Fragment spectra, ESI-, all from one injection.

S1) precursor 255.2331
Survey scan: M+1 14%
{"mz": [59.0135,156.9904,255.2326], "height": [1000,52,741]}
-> Ion C16H31O2-, likely [M-H]- of C16H32O2; structure open. (p = 0.82). Observed at 587 s. Energy setting: 35.
Annotated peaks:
- 59.0135 C2H3O2- (loss of C14H28)
- 255.2326 C16H31O2- (precursor)
Candidates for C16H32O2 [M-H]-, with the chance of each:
- Tetradecyl acetate, CCCCCCCCCCCCCCOC(C)=O (13%)
- other (87%)

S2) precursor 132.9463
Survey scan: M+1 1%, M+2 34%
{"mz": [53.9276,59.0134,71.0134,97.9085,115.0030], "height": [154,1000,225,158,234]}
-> Precursor loses H2O + NH3 to 97.9085. Observed at 587 s. Energy setting: 35.

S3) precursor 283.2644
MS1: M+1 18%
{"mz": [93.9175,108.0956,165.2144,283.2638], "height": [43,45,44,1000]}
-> Ion formula probably C18H35O2-. Observed at 585 s. Energy setting: 35.

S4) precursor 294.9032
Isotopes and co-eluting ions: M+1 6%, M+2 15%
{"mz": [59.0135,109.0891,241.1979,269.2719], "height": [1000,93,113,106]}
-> Probably not a sample metabolite as such: salt cluster ion, C4H6O8ClK2-. This scan alone may not settle the call. (p = 0.95). Observed at 585 s. Energy setting: 35.

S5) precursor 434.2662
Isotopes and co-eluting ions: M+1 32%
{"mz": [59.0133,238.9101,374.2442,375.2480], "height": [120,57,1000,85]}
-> Ion C23H36N3O5-, likely [M+CH3COO]- of C21H33N3O3; structure open. (p = 0.78). Observed at 586 s. Energy setting: 35.
Annotated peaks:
- 59.0133 C2H3O2-
- 374.2442 C21H32N3O3- (loss of C2H4O2)
Candidates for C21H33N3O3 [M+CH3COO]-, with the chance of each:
- CC(C)(C)C(=O)Nc1cc(NC(=O)C(C)(C)C)cc(NC(=O)C(C)(C)C)c1 (42%)
- N-[3,5-bis(3-methylbutanoylamino)phenyl]-3-methylbutanamide, CC(C)CC(=O)Nc1cc(NC(=O)CC(C)C)cc(NC(=O)CC(C)C)c1 (4%)
- other (54%)

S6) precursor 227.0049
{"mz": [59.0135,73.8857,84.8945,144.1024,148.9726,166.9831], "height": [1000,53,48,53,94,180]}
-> Formula candidates: C6H11O5S2- 0.09. The spectrum may be mixed. Observed at 585 s. Energy setting: 35.

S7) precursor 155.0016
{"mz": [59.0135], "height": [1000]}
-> Ion formula probably C3H7O5S-. The call may need more than this one scan. (p = 0.75). Observed at 585 s. Energy setting: 35.
Annotated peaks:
- 59.0135 C2H3O2- (loss of CH4O3S)
Candidates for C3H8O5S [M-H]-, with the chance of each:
- LLQ, O=S(=O)(O)CC(O)CO (39%)
- other (61%)

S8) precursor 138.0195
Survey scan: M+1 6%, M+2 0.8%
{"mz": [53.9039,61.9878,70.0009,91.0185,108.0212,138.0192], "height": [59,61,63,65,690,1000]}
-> Ion C6H4NO3-, likely [M-H]- of C6H5NO3; structure open. Observed at 587 s. Energy setting: 35.

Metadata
Organism or sample type: Vibrio cholerae
Instrument: Thermo Fusion Orbitrap
Sample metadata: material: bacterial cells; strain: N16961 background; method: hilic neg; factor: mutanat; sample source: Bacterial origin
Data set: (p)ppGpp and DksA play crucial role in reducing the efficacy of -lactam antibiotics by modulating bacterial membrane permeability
